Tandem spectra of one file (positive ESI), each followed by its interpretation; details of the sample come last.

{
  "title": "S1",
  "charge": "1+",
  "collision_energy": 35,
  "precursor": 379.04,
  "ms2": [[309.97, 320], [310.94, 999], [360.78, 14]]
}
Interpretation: Likely inorganic or metal-containing ion. A better scan would help confirm this. It comes off at 8.8 min.

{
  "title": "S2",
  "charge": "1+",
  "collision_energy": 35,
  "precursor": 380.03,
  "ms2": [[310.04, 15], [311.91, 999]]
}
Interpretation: Likely inorganic or metal-containing ion. A better scan would help confirm this. It comes off at 8.8 min.

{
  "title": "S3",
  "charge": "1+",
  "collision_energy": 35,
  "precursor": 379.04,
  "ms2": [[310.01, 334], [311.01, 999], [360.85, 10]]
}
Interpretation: Likely inorganic or metal-containing ion. A better scan would help confirm this. It comes off at 8.9 min.

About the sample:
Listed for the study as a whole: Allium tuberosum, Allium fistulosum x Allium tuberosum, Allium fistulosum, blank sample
Acquired on: LTQ-FT (Thermo Fisher Scientific)
Run details: tissue: leaf; cultivar: Kinumidori; organism: Allium tuberosum
Study: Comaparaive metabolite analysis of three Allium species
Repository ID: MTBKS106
